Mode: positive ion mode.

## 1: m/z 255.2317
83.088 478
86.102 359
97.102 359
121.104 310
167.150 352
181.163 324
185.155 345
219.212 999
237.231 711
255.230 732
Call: Neutral losses: 2 H2O to 219.212. Formula: undetermined. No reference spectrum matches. RT 442 s.

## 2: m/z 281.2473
81.069 89 C6H9+
83.086 161 C6H11+ (C12H22O2 lost)
95.086 110 C7H11+ (C11H22O2 lost)
97.101 285 C7H13+ (C11H20O2 lost)
109.101 105 C8H13+ (C10H20O2 lost)
111.116 122 C8H15+ (C10H18O2 lost)
121.101 86 C9H13+ (C9H20O2 lost)
245.226 237 C18H29+ (2 H2O lost)
263.236 479 C18H31O+ (H2O lost)
281.247 999 C18H33O2+ precursor
Call: C18H33O2+; most likely C18H32O2 as [M+H]+. No structure assigned. RT 444 s.

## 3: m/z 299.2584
81.071 163
83.086 314 C6H11+
97.101 401 C7H13+
109.102 147 C8H13+ (C10H22O3 lost)
111.117 273 C8H15+ (C10H20O3 lost)
245.226 334 C18H29+ (3 H2O lost)
263.237 735 C18H31O+ (2 H2O lost)
281.248 999 C18H33O2+ (H2O lost)
282.250 215
299.259 166 C18H35O3+ precursor
Call: Ion formula C18H35O3+; adduct and structure open. RT 445 s.

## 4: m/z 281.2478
81.071 182 C6H9+
83.087 275
95.085 126 C7H11+ (C11H22O2 lost)
97.102 228 C7H13+ (C11H20O2 lost)
111.117 113 C8H15+ (C10H18O2 lost)
121.101 106 C9H13+ (C9H20O2 lost)
123.116 114 C9H15+ (C9H18O2 lost)
245.227 252 C18H29+ (2 H2O lost)
263.237 497 C18H31O+ (H2O lost)
281.247 999 C18H33O2+ precursor
Call: C18H33O2+; most likely C18H32O2 as [M+H]+. No structure assigned. Likely class: Fatty Acyls. RT 445 s.

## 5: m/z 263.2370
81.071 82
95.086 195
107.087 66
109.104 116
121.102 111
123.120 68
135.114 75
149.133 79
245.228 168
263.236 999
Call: Ion formula C18H31O+; adduct and structure open. RT 445 s.

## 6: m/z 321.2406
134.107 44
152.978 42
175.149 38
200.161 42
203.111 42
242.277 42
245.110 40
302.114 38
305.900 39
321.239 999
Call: Ion formula C18H34NaO3+; adduct and structure open. Another ion of the same compound would help confirm this. RT 446 s.

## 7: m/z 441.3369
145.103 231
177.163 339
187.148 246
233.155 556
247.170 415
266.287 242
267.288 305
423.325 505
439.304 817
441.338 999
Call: Ion formula C29H45O3+; adduct and structure open. A better scan would help confirm this. RT 445 s.

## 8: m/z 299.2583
81.070 195 C6H9+
83.086 399 C6H11+
95.086 205 C7H11+
97.101 507 C7H13+
111.117 287 C8H15+ (C10H20O3 lost)
135.117 188 C10H15+ (C8H20O3 lost)
245.225 350
263.237 790 C18H31O+ (2 H2O lost)
281.248 999 C18H33O2+ (H2O lost)
282.252 224
Call: Ion formula C18H35O3+; adduct and structure open. RT 446 s.

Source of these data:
Species: Mus musculus
Instrument: maXis
Material: cecum
Treatment: poly I:C, no Streptococcus
Dataset: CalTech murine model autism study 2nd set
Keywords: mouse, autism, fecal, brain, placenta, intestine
